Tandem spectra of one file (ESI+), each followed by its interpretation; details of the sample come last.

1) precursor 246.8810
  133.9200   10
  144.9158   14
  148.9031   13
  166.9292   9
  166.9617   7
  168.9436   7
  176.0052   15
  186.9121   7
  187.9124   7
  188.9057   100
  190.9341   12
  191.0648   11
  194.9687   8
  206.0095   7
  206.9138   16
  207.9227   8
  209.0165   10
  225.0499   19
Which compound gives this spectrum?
Reads as inorganic or metal-containing ion. Observed at 4.4 min.

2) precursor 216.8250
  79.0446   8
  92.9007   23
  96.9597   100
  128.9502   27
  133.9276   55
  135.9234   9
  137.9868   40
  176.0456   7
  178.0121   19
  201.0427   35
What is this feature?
Reads as inorganic or metal-containing ion. Observed at 4.5 min.

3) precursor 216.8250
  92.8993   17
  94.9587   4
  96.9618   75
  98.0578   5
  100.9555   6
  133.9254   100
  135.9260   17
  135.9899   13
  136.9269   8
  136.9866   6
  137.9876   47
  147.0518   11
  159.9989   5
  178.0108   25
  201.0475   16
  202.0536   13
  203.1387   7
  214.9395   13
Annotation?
Reads as inorganic or metal-containing ion. Observed at 4.5 min.

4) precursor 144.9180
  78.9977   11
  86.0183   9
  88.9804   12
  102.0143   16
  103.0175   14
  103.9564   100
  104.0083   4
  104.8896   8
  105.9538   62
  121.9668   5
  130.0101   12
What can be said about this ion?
Reads as inorganic or metal-containing ion. Observed at 4.5 min.

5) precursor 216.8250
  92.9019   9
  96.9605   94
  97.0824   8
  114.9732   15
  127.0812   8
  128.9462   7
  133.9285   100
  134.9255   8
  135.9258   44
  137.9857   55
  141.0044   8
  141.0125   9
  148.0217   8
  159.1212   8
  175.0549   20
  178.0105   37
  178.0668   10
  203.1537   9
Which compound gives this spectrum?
Reads as inorganic or metal-containing ion. This scan alone may not settle the call. Observed at 4.5 min.

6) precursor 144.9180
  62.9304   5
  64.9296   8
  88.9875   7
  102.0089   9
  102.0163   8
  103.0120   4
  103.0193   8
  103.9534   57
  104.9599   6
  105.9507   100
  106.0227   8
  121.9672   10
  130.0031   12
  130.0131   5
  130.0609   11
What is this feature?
Reads as inorganic or metal-containing ion. Observed at 4.5 min.

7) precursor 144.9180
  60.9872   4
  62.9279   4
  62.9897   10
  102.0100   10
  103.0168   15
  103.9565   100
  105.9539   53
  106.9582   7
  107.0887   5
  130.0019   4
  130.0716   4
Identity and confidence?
Reads as inorganic or metal-containing ion. Observed at 4.5 min.

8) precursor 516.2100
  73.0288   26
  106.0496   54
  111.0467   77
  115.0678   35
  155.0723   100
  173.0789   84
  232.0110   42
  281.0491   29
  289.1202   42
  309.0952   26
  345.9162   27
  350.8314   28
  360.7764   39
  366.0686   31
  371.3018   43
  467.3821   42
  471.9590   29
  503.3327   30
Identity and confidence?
Unassigned. Observed at 4.5 min.

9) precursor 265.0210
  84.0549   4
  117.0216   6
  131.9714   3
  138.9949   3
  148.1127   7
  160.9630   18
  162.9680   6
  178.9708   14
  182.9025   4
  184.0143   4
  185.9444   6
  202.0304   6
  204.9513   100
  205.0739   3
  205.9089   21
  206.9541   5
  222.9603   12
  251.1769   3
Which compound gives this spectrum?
Reads as inorganic or metal-containing ion. Observed at 4.6 min.

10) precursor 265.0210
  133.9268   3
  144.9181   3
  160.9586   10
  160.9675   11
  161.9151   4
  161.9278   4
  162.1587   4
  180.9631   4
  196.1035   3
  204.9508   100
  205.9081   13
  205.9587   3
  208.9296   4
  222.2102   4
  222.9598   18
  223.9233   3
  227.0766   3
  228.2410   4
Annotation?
Reads as inorganic or metal-containing ion. Observed at 4.6 min.

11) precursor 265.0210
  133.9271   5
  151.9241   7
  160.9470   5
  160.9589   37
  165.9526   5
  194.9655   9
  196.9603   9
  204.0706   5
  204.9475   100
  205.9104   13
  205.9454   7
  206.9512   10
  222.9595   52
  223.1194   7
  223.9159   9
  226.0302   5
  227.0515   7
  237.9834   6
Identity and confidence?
Reads as inorganic or metal-containing ion. Observed at 4.6 min.

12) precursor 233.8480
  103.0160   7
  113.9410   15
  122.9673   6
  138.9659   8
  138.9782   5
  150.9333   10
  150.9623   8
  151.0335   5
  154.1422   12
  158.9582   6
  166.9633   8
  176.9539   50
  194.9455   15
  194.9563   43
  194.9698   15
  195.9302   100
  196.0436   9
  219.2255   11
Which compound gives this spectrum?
Reads as inorganic or metal-containing ion. Observed at 4.6 min.

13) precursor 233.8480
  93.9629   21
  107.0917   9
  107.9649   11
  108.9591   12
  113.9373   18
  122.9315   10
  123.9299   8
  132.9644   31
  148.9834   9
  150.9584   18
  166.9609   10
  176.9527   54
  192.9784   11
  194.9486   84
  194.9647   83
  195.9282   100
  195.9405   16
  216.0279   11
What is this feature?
Reads as inorganic or metal-containing ion. Observed at 4.6 min.

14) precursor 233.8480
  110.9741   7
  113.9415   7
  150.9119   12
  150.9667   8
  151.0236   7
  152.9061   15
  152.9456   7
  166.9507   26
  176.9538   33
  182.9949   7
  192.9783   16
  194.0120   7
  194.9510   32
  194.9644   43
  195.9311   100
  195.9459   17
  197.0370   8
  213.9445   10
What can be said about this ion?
Reads as inorganic or metal-containing ion. Observed at 4.6 min.

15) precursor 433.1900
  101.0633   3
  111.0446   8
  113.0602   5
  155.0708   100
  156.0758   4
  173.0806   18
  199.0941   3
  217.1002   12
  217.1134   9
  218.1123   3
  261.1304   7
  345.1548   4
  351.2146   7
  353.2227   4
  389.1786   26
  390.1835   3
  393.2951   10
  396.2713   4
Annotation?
Unknown. Observed at 4.6 min.

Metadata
MS platform: Xevo TQ MS
Run type: blank
Project: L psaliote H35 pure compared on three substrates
